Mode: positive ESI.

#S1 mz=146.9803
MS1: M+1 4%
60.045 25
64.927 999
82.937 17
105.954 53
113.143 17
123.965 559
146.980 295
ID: Likely inorganic or metal-containing ion. Retention time: 0.8 min. Energy setting: 53.

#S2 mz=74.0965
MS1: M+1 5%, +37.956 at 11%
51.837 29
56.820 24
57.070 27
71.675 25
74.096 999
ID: The ion is C4H12N+. This scan alone may not settle the call. Retention time: 0.8 min. Energy setting: 53.

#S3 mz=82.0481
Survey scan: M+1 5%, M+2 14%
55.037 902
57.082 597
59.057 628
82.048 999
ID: The ion is C4H5N2+. The selected precursor is its M+1 isotope peak. Retention time: 0.8 min. Energy setting: 53.

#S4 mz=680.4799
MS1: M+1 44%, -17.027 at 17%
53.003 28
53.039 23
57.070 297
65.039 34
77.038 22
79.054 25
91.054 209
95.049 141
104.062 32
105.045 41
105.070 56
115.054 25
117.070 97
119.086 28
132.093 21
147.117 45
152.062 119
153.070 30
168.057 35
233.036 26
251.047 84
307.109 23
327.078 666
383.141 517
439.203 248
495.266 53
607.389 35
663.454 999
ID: [M+NH4]+ of C42H63O4P; probably Tris(2,4-di-tert-butylphenyl)phosphate, CC(C)(C)c1ccc(OP(=O)(Oc2ccc(C(C)(C)C)cc2C(C)(C)C)Oc2ccc(C(C)(C)C)cc2C(C)(C)C)c(C(C)(C)C)c1 or a near isomer. Likely class: Organic phosphoric acids and derivatives. Retention time: 0.9 min. Energy setting: 53.
Candidates for C42H63O4P [M+NH4]+, with the chance of each: Tris(2,4-di-tert-butylphenyl)phosphate, CC(C)(C)c1ccc(OP(=O)(Oc2ccc(C(C)(C)C)cc2C(C)(C)C)Oc2ccc(C(C)(C)C)cc2C(C)(C)C)c(C(C)(C)C)c1: 34% | tris(3,5-ditert-butylphenyl) phosphate, CC(C)(C)c1cc(OP(=O)(Oc2cc(C(C)(C)C)cc(C(C)(C)C)c2)Oc2cc(C(C)(C)C)cc(C(C)(C)C)c2)cc(C(C)(C)C)c1: 6% | tris[4-(2,4,4-trimethylpentan-2-yl)phenyl] phosphate, CC(C)(C)CC(C)(C)c1ccc(OP(=O)(Oc2ccc(C(C)(C)CC(C)(C)C)cc2)Oc2ccc(C(C)(C)CC(C)(C)C)cc2)cc1: 5% | tris(3,4-ditert-butylphenyl) phosphate, CC(C)(C)c1ccc(OP(=O)(Oc2ccc(C(C)(C)C)c(C(C)(C)C)c2)Oc2ccc(C(C)(C)C)c(C(C)(C)C)c2)cc1C(C)(C)C: 3% | other: 52%
Fragment ions: 663.454 C42H64O4P+ (loss of NH3) | 495.266 C30H40O4P+ | 439.203 C26H32O4P+ | 383.141 C22H24O4P+ | 327.078 C18H16O4P+ | 251.047 C12H12O4P+ | 147.117 C11H15+ | 117.070 C9H9+ | 105.070 C8H9+ | 95.049 C6H7O+ | 91.054 C7H7+ | 57.070 C4H9+

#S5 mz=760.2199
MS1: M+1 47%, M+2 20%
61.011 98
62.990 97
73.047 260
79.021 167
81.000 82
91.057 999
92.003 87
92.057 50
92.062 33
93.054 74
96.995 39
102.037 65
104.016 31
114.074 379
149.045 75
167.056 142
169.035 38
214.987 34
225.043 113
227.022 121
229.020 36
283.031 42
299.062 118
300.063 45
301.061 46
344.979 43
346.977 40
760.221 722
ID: No confident match or formula. Retention time: 0.9 min. Energy setting: 53.

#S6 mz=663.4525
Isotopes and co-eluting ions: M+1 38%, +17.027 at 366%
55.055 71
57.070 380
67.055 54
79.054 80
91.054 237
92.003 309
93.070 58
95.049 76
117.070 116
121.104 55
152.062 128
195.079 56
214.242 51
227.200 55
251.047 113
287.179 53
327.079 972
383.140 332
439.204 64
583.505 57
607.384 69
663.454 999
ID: C42H64O4P+; most likely C42H63O4P as [M+H]+. No structure assigned. Likely class: Organic phosphoric acids and derivatives. Retention time: 0.9 min. Energy setting: 53.
Candidates for C42H63O4P [M+H]+, with the chance of each: Tris(2,4-di-tert-butylphenyl)phosphate, CC(C)(C)c1ccc(OP(=O)(Oc2ccc(C(C)(C)C)cc2C(C)(C)C)Oc2ccc(C(C)(C)C)cc2C(C)(C)C)c(C(C)(C)C)c1: 24% | tris(3,4-ditert-butylphenyl) phosphate, CC(C)(C)c1ccc(OP(=O)(Oc2ccc(C(C)(C)C)c(C(C)(C)C)c2)Oc2ccc(C(C)(C)C)c(C(C)(C)C)c2)cc1C(C)(C)C: 4% | tris[4-(2,4,4-trimethylpentan-2-yl)phenyl] phosphate, CC(C)(C)CC(C)(C)c1ccc(OP(=O)(Oc2ccc(C(C)(C)CC(C)(C)C)cc2)Oc2ccc(C(C)(C)CC(C)(C)C)cc2)cc1: 4% | tris[2-(2,4,4-trimethylpentan-2-yl)phenyl] phosphate, CC(C)(C)CC(C)(C)c1ccccc1OP(=O)(Oc1ccccc1C(C)(C)CC(C)(C)C)Oc1ccccc1C(C)(C)CC(C)(C)C: 3% | other: 65%
Fragment ions: 663.454 C42H64O4P+ precursor | 439.204 C26H32O4P+ | 383.140 C22H24O4P+ | 327.079 C18H16O4P+ | 287.179 C22H23+ | 251.047 C12H12O4P+ | 195.079 C7H16O4P+ | 152.062 C12H8+• | 117.070 C9H9+ | 95.049 C6H7O+ | 93.070 C7H9+ | 91.054 C7H7+ | 79.054 C6H7+ | 67.055 C5H7+ | 57.070 C4H9+ | 55.055 C4H7+

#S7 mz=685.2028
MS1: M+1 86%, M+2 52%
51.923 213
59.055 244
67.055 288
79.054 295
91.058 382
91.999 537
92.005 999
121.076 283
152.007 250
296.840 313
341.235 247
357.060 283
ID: No annotation. Retention time: 0.9 min. Energy setting: 53.

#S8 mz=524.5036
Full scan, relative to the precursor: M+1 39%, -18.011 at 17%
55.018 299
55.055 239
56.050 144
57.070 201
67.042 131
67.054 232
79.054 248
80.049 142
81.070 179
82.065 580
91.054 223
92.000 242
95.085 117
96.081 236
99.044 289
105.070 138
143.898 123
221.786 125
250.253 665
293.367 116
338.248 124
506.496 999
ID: The ion is C33H66NO3+. Likely class: Sphingolipids. Retention time: 1.0 min. Energy setting: 53.
Fragment ions: 250.253 C17H32N+ | 105.070 C8H9+ | 99.044 C5H7O2+ | 96.081 C6H10N+ | 95.085 C7H11+ | 91.054 C7H7+ | 82.065 C5H8N+ | 81.070 C6H9+ | 80.049 C5H6N+ | 79.054 C6H7+ | 67.054 C5H7+ | 57.070 C4H9+ | 56.050 C3H6N+ | 55.055 C4H7+ | 55.018 C3H3O+

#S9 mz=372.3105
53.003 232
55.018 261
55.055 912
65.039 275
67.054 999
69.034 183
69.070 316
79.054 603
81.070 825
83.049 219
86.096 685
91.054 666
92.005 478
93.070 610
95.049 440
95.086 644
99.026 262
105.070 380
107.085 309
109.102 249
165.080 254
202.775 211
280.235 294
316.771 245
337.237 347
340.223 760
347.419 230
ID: The ion is C21H42NO4+. This scan alone may not settle the call. The spectrum may be mixed. Retention time: 1.0 min. Energy setting: 53.
Fragment ions: 109.102 C8H13+ | 107.085 C8H11+ | 105.070 C8H9+ | 95.086 C7H11+ | 95.049 C6H7O+ | 93.070 C7H9+ | 91.054 C7H7+ | 83.049 C5H7O+ | 81.070 C6H9+ | 79.054 C6H7+ | 69.070 C5H9+ | 69.034 C4H5O+ | 67.054 C5H7+ | 65.039 C5H5+ | 55.055 C4H7+ | 55.018 C3H3O+ | 53.003 C3HO+

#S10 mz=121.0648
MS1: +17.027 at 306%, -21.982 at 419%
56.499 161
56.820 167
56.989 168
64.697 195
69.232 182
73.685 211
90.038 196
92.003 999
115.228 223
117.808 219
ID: Tentative composition C8H9O+. May be an in-source fragment. Much of the strong signal is not assigned to this ion. Retention time: 1.0 min. Energy setting: 53.

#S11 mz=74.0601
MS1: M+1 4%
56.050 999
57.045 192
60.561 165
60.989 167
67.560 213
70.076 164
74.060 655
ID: C3H8NO+; most likely C3H7NO as [M+H]+. No structure assigned. Retention time: 1.0 min. Energy setting: 53.
Candidates for C3H7NO [M+H]+, with the chance of each: Acetone oxime, CC(C)=NO: 26% | Oxazolidine, C1COCN1: 3% | other: 71%
Fragment ions: 74.060 C3H8NO+ precursor | 56.050 C3H6N+ (loss of H2O)

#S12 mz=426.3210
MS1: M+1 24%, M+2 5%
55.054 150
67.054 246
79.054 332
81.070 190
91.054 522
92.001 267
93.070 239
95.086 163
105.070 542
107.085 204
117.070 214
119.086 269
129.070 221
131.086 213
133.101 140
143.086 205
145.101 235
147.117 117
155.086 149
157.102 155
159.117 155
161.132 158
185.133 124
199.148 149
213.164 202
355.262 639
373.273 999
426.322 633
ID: [M+NH4]+ of C24H40O5; probably cholic acid, CC(CCC(=O)O)C1CCC2C3C(O)CC4CC(O)CCC4(C)C3CC(O)C12C or a near isomer. Likely class: Steroids and steroid derivatives. Retention time: 1.1 min. Energy setting: 53.
Candidates for C24H40O5 [M+NH4]+, with the chance of each: cholic acid, CC(CCC(=O)O)C1CCC2C3C(O)CC4CC(O)CCC4(C)C3CC(O)C12C: 9% | avicholic acid, CC(CCC(=O)O)C1C(O)CC2C3C(O)CC4CC(O)CCC4(C)C3CCC21C: 5% | 6a,12a-Dihydroxylithocholic acid, CC(CCC(=O)O)C1CCC2C3CC(O)C4CC(O)CCC4(C)C3CC(O)C12C: 4% | other: 82%
Fragment ions: 426.322 C24H44NO5+ precursor | 373.273 C24H37O3+ (loss of 2 H2O + NH3) | 213.164 C16H21+ | 199.148 C15H19+ | 185.133 C14H17+ | 161.132 C12H17+ | 159.117 C12H15+ | 157.102 C12H13+ | 155.086 C12H11+ | 147.117 C11H15+ | 145.101 C11H13+ | 143.086 C11H11+ | 133.101 C10H13+ | 131.086 C10H11+ | 129.070 C10H9+ | 119.086 C9H11+ | 117.070 C9H9+ | 107.085 C8H11+ | 105.070 C8H9+ | 95.086 C7H11+ | 93.070 C7H9+ | 91.054 C7H7+ | 81.070 C6H9+ | 79.054 C6H7+ | 67.054 C5H7+ | 55.054 C4H7+

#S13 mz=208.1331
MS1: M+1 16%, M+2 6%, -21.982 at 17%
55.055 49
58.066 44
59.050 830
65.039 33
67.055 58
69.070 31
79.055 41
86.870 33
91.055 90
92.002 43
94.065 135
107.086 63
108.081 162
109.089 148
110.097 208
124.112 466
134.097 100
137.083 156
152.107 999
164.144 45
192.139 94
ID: Tentative composition C12H18NO2+. Retention time: 1.1 min. Energy setting: 53.
Fragment ions: 164.144 C11H18N+ (loss of CO2) | 152.107 C9H14NO+ (loss of C3H4O) | 137.083 C8H11NO+• | 134.097 C9H12N+ (loss of C3H6O2) | 124.112 C8H14N+ (loss of C4H4O2) | 110.097 C7H12N+ (loss of C5H6O2) | 108.081 C7H10N+ | 107.086 C8H11+ | 94.065 C6H8N+ | 91.055 C7H7+ | 79.055 C6H7+ | 67.055 C5H7+ | 59.050 C3H7O+ | 58.066 C3H8N+ | 55.055 C4H7+

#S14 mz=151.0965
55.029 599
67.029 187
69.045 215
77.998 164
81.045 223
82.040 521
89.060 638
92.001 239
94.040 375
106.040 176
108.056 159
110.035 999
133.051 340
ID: The ion is C6H15O4+. The spectrum may be mixed. Retention time: 1.1 min. Energy setting: 53.

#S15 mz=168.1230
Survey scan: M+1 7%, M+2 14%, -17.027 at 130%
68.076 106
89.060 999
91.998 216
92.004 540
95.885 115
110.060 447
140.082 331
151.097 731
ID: Likely Triethylene glycol, OCCOCCOCCO (C6H14O4, [M+NH4]+). Retention time: 1.1 min. Energy setting: 53.

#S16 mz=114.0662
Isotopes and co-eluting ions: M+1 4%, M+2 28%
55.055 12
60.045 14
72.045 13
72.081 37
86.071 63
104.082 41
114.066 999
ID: The ion is C4H8N3O+. Retention time: 1.2 min. Energy setting: 53.
Candidates, with the chance of each: Creatine, CN(CC(=O)O)C(=N)N as [M+H-H2O]+: 30% | Creatinine, CN1CC(=O)NC1=N as [M+H]+: 12% | other: 58%
Fragment ions: 114.066 C4H8N3O+ precursor | 86.071 C3H8N3+ (loss of CO) | 72.045 C3H6NO+ (loss of CH2N2) | 60.045 C2H6NO+ (loss of C2H2N2)

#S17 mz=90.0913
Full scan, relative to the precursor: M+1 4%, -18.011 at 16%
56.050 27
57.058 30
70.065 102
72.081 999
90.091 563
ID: Likely Dimethylethanolamine, CN(C)CCO (C4H11NO, [M+H]+). Likely class: Organonitrogen compounds. Retention time: 1.2 min. Energy setting: 53.
Candidates for C4H11NO [M+H]+, with the chance of each: Dimethylethanolamine, CN(C)CCO: 77% | other: 23%
Fragment ions: 90.091 C4H12NO+ precursor | 72.081 C4H10N+ (loss of H2O)

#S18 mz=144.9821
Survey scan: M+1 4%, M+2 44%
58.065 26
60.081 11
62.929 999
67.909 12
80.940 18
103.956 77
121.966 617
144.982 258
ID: Likely inorganic or metal-containing ion. Retention time: 1.2 min. Energy setting: 53.

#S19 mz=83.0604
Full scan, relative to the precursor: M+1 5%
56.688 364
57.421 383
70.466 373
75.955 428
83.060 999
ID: Tentative composition C4H7N2+. This scan alone may not settle the call. Much of the strong signal is not assigned to this ion. Retention time: 1.2 min. Energy setting: 53.

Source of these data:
Mass spectrometer: Thermo Q Exactive Orbitrap
Study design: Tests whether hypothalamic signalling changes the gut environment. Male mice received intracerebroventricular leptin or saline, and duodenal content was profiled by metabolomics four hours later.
Sample: run type: pooled QC; treatment group: Quality Control; material: Duodenum; chromatography: HILIC; Merck SeQuant ZIC-HILIC (150 x 2.1 mm, 5 µm)
Study: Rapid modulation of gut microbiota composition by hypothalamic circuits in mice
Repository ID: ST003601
